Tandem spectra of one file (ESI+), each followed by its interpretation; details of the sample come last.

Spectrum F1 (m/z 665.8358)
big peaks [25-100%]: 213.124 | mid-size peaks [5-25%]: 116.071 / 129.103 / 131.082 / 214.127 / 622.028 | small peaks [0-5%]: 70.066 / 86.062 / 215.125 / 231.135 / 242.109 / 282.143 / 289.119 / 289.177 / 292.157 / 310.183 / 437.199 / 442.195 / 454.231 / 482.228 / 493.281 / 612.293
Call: Small ions: 131.082 C5H11N2O2+, 129.103 C6H13N2O+, 116.071 C5H10NO2+. RT = 3.2 min

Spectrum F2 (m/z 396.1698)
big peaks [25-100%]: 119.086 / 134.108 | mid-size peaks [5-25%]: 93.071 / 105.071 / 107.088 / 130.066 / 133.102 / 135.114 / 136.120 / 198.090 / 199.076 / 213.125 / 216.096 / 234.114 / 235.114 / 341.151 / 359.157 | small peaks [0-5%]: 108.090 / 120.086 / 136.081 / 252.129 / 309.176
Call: Small ions: 133.102 C10H13+, 130.066 C9H8N+, 119.086 C9H11+. RT = 3.2 min

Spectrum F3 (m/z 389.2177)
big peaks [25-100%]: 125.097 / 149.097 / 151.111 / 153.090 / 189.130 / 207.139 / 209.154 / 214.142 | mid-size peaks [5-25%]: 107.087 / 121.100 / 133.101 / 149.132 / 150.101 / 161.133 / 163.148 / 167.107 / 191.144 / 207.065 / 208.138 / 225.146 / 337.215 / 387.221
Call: Neutral losses: C6H12O6 to 209.154. Small ions: 167.107 C10H15O2+, 161.133 C12H17+, 125.097 C8H13O+. RT = 3.3 min

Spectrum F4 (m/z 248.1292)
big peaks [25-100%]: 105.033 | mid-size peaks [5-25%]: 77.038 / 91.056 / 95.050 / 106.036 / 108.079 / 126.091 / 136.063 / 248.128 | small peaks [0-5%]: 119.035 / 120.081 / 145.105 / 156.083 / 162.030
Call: Tentative formulas, best first: C14H18NO3+, score 0.12. RT = 3.2 min

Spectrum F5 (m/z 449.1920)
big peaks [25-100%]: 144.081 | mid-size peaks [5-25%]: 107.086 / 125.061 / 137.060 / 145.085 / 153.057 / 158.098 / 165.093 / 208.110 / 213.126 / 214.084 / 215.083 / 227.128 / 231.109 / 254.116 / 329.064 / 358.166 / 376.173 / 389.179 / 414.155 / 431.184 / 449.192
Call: Neutral losses: H2O + NH3 to 414.155. Small ions: 144.081 C10H10N+, 137.060 C8H9O2+, 107.086 C8H11+. RT = 3.3 min

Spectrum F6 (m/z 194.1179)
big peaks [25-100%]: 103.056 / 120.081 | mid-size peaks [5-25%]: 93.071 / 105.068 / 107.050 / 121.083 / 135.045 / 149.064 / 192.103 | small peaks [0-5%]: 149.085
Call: [M+H]+ of C11H15NO2; best candidate, uncertain: Ethyl L-phenylalanate, CCOC(=O)C(N)Cc1ccccc1. Confidence 0.63. RT = 3.2 min.
Chance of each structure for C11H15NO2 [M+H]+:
Ethyl L-phenylalanate, CCOC(=O)C(N)Cc1ccccc1 (0.63)
something else (0.37)
Peak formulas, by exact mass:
m/z 107.050 C7H7O+ (C4H9NO lost)
m/z 120.081 C8H10N+ (C3H6O2 lost)
m/z 135.045 C8H7O2+ (C3H9N lost)

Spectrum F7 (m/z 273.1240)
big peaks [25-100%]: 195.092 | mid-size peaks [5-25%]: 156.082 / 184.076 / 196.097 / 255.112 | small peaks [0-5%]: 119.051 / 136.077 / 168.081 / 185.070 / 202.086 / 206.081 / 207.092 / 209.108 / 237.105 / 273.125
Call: [M+H]+ of C15H16N2O3; best candidate, uncertain: 4-(9H-Pyrido[3,4-b]indol-1-yl)-1,2,4-butanetriol, OCC(O)CC(O)c1nccc2c1[nH]c1ccccc12. Class: Harmala alkaloids. Confidence 0.53. RT = 3.2 min.
Chance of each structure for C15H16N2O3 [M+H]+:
4-(9H-Pyrido[3,4-b]indol-1-yl)-1,2,4-butanetriol, OCC(O)CC(O)c1nccc2c1[nH]c1ccccc12 (0.53)
Cc1cnc(C(O)C(O)CO)c2[nH]c3ccccc3c12 (in silico) (0.03)
something else (0.44)
Peak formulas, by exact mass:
m/z 156.082 C11H10N+
m/z 184.076 C12H10NO+ (C3H7NO2 lost)
m/z 195.092 C13H11N2+ (C2H6O3 lost)
m/z 207.092 C14H11N2+ (CH6O3 lost)
m/z 273.125 C15H17N2O3+ precursor

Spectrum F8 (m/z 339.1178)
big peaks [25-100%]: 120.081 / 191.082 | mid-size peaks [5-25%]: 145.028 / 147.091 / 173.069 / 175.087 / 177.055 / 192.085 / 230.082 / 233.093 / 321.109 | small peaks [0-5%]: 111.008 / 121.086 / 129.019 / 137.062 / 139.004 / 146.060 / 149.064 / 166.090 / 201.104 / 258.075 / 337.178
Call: Tentative formulas, best first: C15H19N2O7+, score 0.55. Top candidate: [M+H]+ of C15H18N2O7. Under C15H19N2O7+: fragment formulas: 321.109 C15H17N2O6+, 233.093 C12H13N2O3+, 230.082 C13H12NO3+, 191.082 C10H11N2O2+, 177.055 C10H9O3+, 175.087 C10H11N2O+, 145.028 C9H5O2+, 120.081 C8H10N+. RT = 3.3 min

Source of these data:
Source given for the study: food metagenome
Acquired on: maXis
Preparation in this study: Standard ethanol extraction; C18 reversed-phase UHPLC; Bruker maXis Impact Q-TOF, positive polarity LC-MS/MS.
Material: grape
Method: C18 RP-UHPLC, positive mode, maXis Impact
Extract: ethanol
Title: GFOP - Food - Plate12 fruit vegetable
